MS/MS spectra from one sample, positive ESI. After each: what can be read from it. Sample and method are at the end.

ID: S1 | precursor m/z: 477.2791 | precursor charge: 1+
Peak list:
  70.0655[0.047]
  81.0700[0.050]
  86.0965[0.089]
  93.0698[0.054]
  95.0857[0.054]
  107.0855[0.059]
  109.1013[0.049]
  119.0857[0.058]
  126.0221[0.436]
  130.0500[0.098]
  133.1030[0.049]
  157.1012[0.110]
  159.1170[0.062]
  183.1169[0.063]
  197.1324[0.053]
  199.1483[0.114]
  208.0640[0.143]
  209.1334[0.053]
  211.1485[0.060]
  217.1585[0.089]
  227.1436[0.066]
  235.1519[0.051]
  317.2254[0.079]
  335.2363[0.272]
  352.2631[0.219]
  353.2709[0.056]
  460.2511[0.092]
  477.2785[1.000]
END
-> Mass differences fit NH3 to 460.2511. Small ions: 159.1170 C12H15+, 157.1012 C12H13+, 130.0500 C5H8NO3+, 119.0857 C9H11+, 109.1013 C8H13+, 107.0855 C8H11+, 95.0857 C7H11+, 93.0698 C7H9+, 86.0965 C5H12N+, 81.0700 C6H9+, 70.0655 C4H8N+. Tentative formulas, best first: C26H41N2O4S+ (100% of fragment height). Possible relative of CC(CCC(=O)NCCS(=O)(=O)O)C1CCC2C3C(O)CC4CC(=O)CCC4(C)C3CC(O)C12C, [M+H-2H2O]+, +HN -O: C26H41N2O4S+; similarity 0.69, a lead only. tR 3.2 min.

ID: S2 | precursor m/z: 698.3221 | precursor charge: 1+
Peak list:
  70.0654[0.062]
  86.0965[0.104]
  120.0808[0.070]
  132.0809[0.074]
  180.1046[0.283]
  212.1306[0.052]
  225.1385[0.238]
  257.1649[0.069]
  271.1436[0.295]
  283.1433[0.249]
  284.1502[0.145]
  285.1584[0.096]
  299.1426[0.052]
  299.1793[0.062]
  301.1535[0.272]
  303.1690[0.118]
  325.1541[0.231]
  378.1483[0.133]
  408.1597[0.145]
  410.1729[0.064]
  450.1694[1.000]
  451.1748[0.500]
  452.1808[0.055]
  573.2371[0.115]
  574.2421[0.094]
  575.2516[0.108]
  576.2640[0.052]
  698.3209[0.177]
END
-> Ion C35H48N5O8S+, likely [M+H]+ of C35H47N5O8S; structure open. Class: Tetrapyrroles and derivatives. tR 3.2 min.
Annotated peaks: 698.3209 C35H48N5O8S+ (precursor); 574.2421 C33H36NO8+; 573.2371 C28H37N4O7S+; 450.1694 C21H28N3O6S+; 408.1597 C19H26N3O5S+; 257.1649 C16H21N2O+; 180.1046 C7H18NO2S+; 132.0809 C9H10N+; 120.0808 C8H10N+; 86.0965 C5H12N+; 70.0654 C4H8N+

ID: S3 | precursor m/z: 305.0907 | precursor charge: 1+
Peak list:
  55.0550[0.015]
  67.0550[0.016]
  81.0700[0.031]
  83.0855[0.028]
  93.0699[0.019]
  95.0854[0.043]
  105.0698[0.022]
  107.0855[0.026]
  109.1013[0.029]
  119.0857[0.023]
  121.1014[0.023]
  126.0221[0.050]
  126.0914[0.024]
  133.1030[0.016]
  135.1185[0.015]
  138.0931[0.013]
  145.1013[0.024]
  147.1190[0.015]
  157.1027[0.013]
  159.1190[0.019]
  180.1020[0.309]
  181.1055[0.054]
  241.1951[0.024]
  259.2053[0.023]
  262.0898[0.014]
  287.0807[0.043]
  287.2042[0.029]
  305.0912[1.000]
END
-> Mass differences fit H2O to 287.0807. Small ions: 121.1014 C9H13+, 119.0857 C9H11+, 109.1013 C8H13+, 107.0855 C8H11+, 105.0698 C8H9+, 95.0854 C7H11+, 93.0699 C7H9+, 83.0855 C6H11+, 81.0700 C6H9+, 67.0550 C5H7+. Tentative formulas, best first: C11H18N2O6P+ (77% of fragment height). tR 3.2 min.

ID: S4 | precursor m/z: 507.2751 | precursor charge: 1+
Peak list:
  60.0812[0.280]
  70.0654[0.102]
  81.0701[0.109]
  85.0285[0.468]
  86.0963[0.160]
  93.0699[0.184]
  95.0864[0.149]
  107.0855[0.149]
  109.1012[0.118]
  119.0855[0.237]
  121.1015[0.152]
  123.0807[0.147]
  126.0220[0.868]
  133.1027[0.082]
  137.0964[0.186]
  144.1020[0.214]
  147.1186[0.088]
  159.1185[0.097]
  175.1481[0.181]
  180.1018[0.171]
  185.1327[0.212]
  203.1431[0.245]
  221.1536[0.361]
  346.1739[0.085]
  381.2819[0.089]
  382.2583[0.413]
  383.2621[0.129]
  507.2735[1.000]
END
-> Ion C23H43N2O8S+, likely [M+H]+ of C23H42N2O8S; structure open. tR 3.2 min.
Annotated peaks: 507.2735 C23H43N2O8S+ (precursor); 382.2583 C21H36NO5+; 221.1536 C14H21O2+; 203.1431 C14H19O+; 185.1327 C14H17+; 180.1018 C10H14NO2+; 175.1481 C13H19+; 144.1020 C7H14NO2+; 137.0964 C9H13O+; 126.0220 C2H8NO3S+; 123.0807 C8H11O+; 121.1015 C9H13+; 119.0855 C9H11+; 109.1012 C8H13+; 107.0855 C8H11+; 95.0864 C7H11+; 93.0699 C7H9+; 86.0963 C5H12N+; 85.0285 C4H5O2+; 81.0701 C6H9+; 70.0654 C4H8N+; 60.0812 C3H10N+
Ranked candidates for C23H42N2O8S [M+H]+: C[N+](C)(C)CC(CC(=O)[O-])OC(=O)CCCCCCCC=CCCCC(=O)NCCS(=O)(=O)O (in silico): 11%; something else: 89%

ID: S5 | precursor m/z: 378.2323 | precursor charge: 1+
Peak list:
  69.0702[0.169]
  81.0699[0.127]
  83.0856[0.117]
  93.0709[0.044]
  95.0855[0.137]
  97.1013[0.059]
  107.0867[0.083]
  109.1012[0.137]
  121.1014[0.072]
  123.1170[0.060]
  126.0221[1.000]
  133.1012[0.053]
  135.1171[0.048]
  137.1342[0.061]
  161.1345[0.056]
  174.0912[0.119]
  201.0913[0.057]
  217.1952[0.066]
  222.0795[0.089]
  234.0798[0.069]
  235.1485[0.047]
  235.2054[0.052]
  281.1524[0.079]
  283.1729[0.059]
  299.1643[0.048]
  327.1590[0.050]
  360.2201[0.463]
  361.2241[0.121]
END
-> Tentatively the lipid FA 16:1;O amide of taurine (C18H35NO5S, [M+H]+). tR 3.2 min.
Annotated peaks: 360.2201 C18H34NO4S+; 283.1729 C16H27O2S+; 235.2054 C16H27O+; 234.0798 C9H16NO4S+; 222.0795 C8H16NO4S+; 217.1952 C16H25+; 201.0913 C13H13O2+; 174.0912 C11H12NO+; 135.1171 C10H15+; 133.1012 C10H13+; 126.0221 C2H8NO3S+; 123.1170 C9H15+; 121.1014 C9H13+; 109.1012 C8H13+; 97.1013 C7H13+; 95.0855 C7H11+; 93.0709 C7H9+; 83.0856 C6H11+; 81.0699 C6H9+; 69.0702 C5H9+

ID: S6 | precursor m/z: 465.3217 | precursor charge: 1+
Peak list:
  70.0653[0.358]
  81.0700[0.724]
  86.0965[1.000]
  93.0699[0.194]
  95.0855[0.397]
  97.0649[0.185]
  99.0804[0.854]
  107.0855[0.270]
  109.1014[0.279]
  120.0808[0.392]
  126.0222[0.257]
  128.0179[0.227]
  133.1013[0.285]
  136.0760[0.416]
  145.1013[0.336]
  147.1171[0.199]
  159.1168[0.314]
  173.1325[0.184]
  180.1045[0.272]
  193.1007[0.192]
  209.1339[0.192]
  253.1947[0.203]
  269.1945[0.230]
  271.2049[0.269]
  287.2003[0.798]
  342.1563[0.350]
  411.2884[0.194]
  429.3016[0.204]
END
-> Mass differences fit 2 H2O to 429.3016, 3 H2O to 411.2884. Small ions: 173.1325 C13H17+, 159.1168 C12H15+, 147.1171 C11H15+, 145.1013 C11H13+, 133.1013 C10H13+, 120.0808 C8H10N+, 109.1014 C8H13+, 107.0855 C8H11+, 95.0855 C7H11+, 93.0699 C7H9+, 86.0965 C5H12N+, 81.0700 C6H9+, 70.0653 C4H8N+. tR 3.2 min.

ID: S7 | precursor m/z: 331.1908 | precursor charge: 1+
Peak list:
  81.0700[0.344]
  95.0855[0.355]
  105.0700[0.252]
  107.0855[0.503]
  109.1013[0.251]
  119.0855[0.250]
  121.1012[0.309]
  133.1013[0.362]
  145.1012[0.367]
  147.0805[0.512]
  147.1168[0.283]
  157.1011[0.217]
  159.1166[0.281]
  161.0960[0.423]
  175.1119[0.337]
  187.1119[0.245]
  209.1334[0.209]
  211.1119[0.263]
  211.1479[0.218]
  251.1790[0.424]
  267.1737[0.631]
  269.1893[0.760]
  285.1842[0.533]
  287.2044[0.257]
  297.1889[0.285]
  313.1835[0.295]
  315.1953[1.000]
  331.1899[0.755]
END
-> The ion is C20H27O4+. This scan alone may not settle the call. tR 3.2 min.
Annotated peaks: 331.1899 C20H27O4+ (precursor); 285.1842 C19H25O2+; 269.1893 C19H25O+; 267.1737 C19H23O+; 251.1790 C19H23+; 211.1479 C16H19+; 211.1119 C15H15O+; 209.1334 C16H17+; 187.1119 C13H15O+; 175.1119 C12H15O+; 161.0960 C11H13O+; 159.1166 C12H15+; 157.1011 C12H13+; 147.1168 C11H15+; 147.0805 C10H11O+; 145.1012 C11H13+; 133.1013 C10H13+; 121.1012 C9H13+; 119.0855 C9H11+; 109.1013 C8H13+; 107.0855 C8H11+; 105.0700 C8H9+; 95.0855 C7H11+; 81.0700 C6H9+
Ranked candidates: CC1(C)CCCC2(C)C3Cc4occc4C(C(=O)O)C3C(O)C(O)C12 as [M+H-H2O]+: 8%; Jolkinolide B, CC1=C2C3OC34CCC3C(C)(C)CCCC3(C)C4C3OC23OC1=O as [M+H]+: 7%; 17-hydroxyjolkinolide A, CC1(C)CCCC2(C)C1CCC13OC1C1=C(CO)C(=O)OC1=CC23 as [M+H]+: 4%; something else: 81%

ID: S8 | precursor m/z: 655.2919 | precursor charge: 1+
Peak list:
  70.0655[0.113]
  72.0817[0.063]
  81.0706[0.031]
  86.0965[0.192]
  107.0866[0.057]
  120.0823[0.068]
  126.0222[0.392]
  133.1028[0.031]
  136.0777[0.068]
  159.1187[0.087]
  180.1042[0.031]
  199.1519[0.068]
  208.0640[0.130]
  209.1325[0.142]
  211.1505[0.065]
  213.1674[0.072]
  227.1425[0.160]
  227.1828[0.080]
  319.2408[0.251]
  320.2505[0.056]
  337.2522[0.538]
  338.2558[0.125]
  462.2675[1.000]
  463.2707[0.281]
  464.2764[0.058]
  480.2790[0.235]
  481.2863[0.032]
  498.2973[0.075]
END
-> Ion C28H51N2O11S2+, likely [M+NH4]+ of C28H47NO11S2; structure open. tR 3.3 min.
Annotated peaks: 227.1828 C14H27S+; 227.1425 C16H19O+; 213.1674 C13H25S+; 211.1505 C13H23S+; 208.0640 C7H14NO4S+; 199.1519 C12H23S+; 126.0222 C2H8NO3S+; 107.0866 C8H11+; 86.0965 C5H12N+; 72.0817 C4H10N+; 70.0655 C4H8N+

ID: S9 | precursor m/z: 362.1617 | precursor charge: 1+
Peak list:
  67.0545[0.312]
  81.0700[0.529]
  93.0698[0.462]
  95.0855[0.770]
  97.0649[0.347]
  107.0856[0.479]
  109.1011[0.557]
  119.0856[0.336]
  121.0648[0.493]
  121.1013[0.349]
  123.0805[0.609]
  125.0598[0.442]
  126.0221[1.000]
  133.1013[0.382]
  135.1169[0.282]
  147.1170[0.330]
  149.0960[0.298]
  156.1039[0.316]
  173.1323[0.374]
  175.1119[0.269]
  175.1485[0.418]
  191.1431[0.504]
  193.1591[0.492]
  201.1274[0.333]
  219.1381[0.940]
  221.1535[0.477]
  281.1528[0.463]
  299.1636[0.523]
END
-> Small ions: 173.1323 C13H17+, 147.1170 C11H15+, 135.1169 C10H15+, 133.1013 C10H13+, 121.1013 C9H13+, 119.0856 C9H11+, 109.1011 C8H13+, 107.0856 C8H11+, 95.0855 C7H11+, 93.0698 C7H9+, 81.0700 C6H9+, 67.0545 C5H7+. tR 3.3 min.

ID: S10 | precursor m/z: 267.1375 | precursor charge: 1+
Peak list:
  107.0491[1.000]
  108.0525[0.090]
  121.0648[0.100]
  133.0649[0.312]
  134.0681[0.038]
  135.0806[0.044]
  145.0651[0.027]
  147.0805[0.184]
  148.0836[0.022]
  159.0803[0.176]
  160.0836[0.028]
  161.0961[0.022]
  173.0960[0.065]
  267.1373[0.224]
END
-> Ion C18H19O2+, likely [M+H]+ of C18H18O2; structure open. tR 3.3 min.
Annotated peaks: 267.1373 C18H19O2+ (precursor); 173.0960 C12H13O+; 159.0803 C11H11O+; 147.0805 C10H11O+; 135.0806 C9H11O+; 133.0649 C9H9O+; 121.0648 C8H9O+; 107.0491 C7H7O+
Ranked candidates for C18H18O2 [M+H]+: 4b,5,6,10b,11,12-hexahydrochrysene-2,8-diol, Oc1ccc2c(c1)CCC1c3ccc(O)cc3CCC21: 8%; Oc1ccc2c(c1)CCC1(C2)Cc2ccc(O)cc2C1: 5%; Oc1ccc2c(c1)CC1(CC2)Cc2ccc(O)cc2C1: 4%; something else: 83%

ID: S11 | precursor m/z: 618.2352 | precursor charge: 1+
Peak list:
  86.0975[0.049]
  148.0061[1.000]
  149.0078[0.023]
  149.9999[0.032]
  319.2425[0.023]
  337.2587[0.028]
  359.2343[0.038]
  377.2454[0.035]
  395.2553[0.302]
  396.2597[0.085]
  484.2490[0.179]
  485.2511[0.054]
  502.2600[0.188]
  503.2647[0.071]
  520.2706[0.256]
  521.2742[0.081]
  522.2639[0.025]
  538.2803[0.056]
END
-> Tentatively 3-Sulfocholyltaurine, CC(CCC(=O)NCCS(=O)(=O)O)C1CCC2C3C(O)CC4CC(OS(=O)(=O)O)CCC4(C)C3CC(O)C12C or a related isomer (C26H45NO10S2, [M+Na]+). Class: Steroids and steroid derivatives. tR 3.3 min.
Annotated peaks: 538.2803 C26H45NNaO7S+; 520.2706 C26H43NNaO6S+; 148.0061 C4H6NO3S+; 86.0975 C5H12N+
Ranked candidates for C26H45NO10S2 [M+Na]+: 3-Sulfocholyltaurine, CC(CCC(=O)NCCS(=O)(=O)O)C1CCC2C3C(O)CC4CC(OS(=O)(=O)O)CCC4(C)C3CC(O)C12C: 14%; CC(CCC(=O)NCCS(=O)(=O)O)C1CCC2C3C(OS(=O)(=O)O)CC4CC(O)CCC4(C)C3CC(O)C12C: 9%; CC(CCC(=O)NCCS(=O)(=O)O)C1CCC2C3C(OS(=O)(=O)O)C(O)C4CC(O)CCC4(C)C3CCC12C: 7%; something else: 70%

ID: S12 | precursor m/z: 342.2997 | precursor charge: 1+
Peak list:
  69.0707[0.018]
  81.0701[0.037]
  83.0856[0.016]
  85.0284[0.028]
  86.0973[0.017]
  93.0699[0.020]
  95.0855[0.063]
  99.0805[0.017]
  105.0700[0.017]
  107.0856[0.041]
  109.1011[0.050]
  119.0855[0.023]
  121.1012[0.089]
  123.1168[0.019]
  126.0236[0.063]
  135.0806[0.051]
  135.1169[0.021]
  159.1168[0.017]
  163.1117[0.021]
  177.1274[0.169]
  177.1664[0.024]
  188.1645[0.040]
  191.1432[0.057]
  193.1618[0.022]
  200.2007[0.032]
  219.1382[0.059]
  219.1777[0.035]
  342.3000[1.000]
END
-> Best ion formula, uncertain: C20H40NO3+. tR 3.3 min.
Annotated peaks: 342.3000 C20H40NO3+ (precursor); 200.2007 C12H26NO+; 188.1645 C10H22NO2+; 177.1274 C12H17O+; 163.1117 C11H15O+; 159.1168 C12H15+; 135.1169 C10H15+; 135.0806 C9H11O+; 123.1168 C9H15+; 121.1012 C9H13+; 119.0855 C9H11+; 109.1011 C8H13+; 107.0856 C8H11+; 105.0700 C8H9+; 99.0805 C6H11O+; 95.0855 C7H11+; 93.0699 C7H9+; 86.0973 C5H12N+; 85.0284 C4H5O2+; 83.0856 C6H11+; 81.0701 C6H9+; 69.0707 C5H9+

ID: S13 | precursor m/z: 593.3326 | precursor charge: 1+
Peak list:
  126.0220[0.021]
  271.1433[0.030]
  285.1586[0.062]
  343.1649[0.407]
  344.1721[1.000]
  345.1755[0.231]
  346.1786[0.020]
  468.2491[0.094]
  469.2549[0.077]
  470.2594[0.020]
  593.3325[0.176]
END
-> Ion C33H45N4O6+, likely [M+H]+ of C33H44N4O6; structure open. Class: Tetrapyrroles and derivatives. tR 3.3 min.
Annotated peaks: 593.3325 C33H45N4O6+ (precursor); 468.2491 C26H34N3O5+; 344.1721 C19H24N2O4+•; 343.1649 C19H23N2O4+; 285.1586 C17H21N2O2+
Ranked candidates for C33H44N4O6 [M+H]+: CCC1=C(C)C(Cc2[nH]c(C=C3N=C(CC4NC(=O)C(C)C4CC)C(C)=C3CCC(=O)O)c(CCC(=O)O)c2C)NC1=O (in silico): 16%; something else: 84%

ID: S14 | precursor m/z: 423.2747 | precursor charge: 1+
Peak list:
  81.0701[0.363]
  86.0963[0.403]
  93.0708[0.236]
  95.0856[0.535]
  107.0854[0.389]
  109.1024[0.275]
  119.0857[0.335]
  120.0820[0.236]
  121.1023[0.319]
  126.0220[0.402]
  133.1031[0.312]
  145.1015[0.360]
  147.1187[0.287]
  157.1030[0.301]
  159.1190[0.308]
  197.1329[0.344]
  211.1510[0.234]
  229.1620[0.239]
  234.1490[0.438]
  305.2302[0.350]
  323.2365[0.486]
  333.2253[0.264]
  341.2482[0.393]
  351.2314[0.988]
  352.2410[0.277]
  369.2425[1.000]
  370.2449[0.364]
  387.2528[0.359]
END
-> Mass differences fit 2 H2O to 387.2528, 3 H2O to 369.2425. Small ions: 145.1015 C11H13+, 121.1023 C9H13+, 119.0857 C9H11+, 107.0854 C8H11+, 95.0856 C7H11+, 93.0708 C7H9+, 86.0963 C5H12N+, 81.0701 C6H9+. tR 3.3 min.

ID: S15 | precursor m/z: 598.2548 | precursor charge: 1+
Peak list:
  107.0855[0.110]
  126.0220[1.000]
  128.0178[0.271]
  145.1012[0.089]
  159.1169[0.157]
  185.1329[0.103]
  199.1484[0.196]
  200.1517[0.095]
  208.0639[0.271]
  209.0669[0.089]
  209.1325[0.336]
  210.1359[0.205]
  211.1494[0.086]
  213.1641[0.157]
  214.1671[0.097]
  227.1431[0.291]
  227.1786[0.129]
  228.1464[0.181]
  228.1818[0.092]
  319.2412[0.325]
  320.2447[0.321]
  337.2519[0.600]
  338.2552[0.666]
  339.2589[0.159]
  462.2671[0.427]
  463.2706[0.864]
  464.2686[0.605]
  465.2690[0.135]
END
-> Small ions: 159.1169 C12H15+, 145.1012 C11H13+, 107.0855 C8H11+. tR 3.3 min.

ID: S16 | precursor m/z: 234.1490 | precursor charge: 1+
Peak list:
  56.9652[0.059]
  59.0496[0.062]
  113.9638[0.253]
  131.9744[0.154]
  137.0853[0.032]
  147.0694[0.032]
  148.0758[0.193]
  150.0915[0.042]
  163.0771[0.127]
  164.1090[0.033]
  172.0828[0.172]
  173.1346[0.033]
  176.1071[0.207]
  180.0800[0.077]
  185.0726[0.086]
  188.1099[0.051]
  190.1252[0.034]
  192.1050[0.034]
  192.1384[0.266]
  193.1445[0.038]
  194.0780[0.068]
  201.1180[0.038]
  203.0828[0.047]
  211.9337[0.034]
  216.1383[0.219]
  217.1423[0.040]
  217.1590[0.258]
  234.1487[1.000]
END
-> The ion is C14H20NO2+. tR 3.4 min.

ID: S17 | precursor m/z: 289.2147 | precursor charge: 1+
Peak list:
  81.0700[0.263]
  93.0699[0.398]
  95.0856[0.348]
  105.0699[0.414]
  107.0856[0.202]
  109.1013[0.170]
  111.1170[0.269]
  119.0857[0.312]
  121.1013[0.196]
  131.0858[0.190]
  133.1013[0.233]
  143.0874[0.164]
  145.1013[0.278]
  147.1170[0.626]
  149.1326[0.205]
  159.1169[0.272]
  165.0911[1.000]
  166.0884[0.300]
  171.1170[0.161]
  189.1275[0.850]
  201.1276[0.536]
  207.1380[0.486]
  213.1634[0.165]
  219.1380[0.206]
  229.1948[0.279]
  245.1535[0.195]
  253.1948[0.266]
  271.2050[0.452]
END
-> Best ion formula, uncertain: C19H29O2+. This scan alone may not settle the call. tR 3.4 min.
Annotated peaks: 271.2050 C19H27O+; 253.1948 C19H25+; 245.1535 C16H21O2+; 229.1948 C17H25+; 219.1380 C14H19O2+; 213.1634 C16H21+; 207.1380 C13H19O2+; 201.1276 C14H17O+; 189.1275 C13H17O+; 171.1170 C13H15+; 165.0911 C10H13O2+; 159.1169 C12H15+; 149.1326 C11H17+; 147.1170 C11H15+; 145.1013 C11H13+; 133.1013 C10H13+; 131.0858 C10H11+; 121.1013 C9H13+; 119.0857 C9H11+; 111.1170 C8H15+; 109.1013 C8H13+; 107.0856 C8H11+; 105.0699 C8H9+; 95.0856 C7H11+; 93.0699 C7H9+; 81.0700 C6H9+

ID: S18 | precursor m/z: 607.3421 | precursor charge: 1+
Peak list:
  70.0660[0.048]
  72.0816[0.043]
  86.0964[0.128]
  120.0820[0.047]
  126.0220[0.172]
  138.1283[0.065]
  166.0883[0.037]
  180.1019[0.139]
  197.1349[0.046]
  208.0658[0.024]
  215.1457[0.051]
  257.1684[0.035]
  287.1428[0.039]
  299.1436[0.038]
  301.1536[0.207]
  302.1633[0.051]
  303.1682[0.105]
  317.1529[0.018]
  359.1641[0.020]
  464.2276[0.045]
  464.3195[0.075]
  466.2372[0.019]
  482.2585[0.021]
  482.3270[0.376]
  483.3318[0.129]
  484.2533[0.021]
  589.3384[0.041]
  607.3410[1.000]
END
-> Small ions: 138.1283 C9H16N+, 86.0964 C5H12N+, 72.0816 C4H10N+, 70.0660 C4H8N+. tR 3.4 min.

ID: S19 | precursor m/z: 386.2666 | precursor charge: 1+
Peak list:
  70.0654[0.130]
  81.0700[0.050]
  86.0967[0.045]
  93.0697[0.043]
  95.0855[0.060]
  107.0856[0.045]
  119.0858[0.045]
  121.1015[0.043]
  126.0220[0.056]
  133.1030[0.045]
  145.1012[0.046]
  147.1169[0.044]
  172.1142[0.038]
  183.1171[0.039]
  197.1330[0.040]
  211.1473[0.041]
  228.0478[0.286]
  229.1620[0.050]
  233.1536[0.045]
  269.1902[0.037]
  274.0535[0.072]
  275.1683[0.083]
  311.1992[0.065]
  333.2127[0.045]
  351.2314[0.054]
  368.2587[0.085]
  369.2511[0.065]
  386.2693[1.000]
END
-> Best ion formula, uncertain: C24H36NO3+. tR 3.4 min.
Annotated peaks: 386.2693 C24H36NO3+ (precursor); 368.2587 C24H34NO2+; 351.2314 C24H31O2+; 311.1992 C21H27O2+; 269.1902 C19H25O+; 233.1536 C15H21O2+; 211.1473 C16H19+; 197.1330 C15H17+; 183.1171 C14H15+; 147.1169 C11H15+; 145.1012 C11H13+; 121.1015 C9H13+; 119.0858 C9H11+; 107.0856 C8H11+; 95.0855 C7H11+; 93.0697 C7H9+; 86.0967 C5H12N+; 81.0700 C6H9+; 70.0654 C4H8N+

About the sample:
Species: Mus musculus
MS platform: Q-Exactive
Preparation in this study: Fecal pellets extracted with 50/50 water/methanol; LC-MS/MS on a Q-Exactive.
Material: feces
Medium: high-fat diet
Dose: 4 weeks
Extract: 50/50 water/methanol
Cage: 12
Genotype: LDLR knockout
Treatment: room air control
Setting: On counter
Latitude and longitude as deposited: 32.84 N, 117.26 W
Time: collection 2
Dataset: Mouse Fecal Metabolites
Accession: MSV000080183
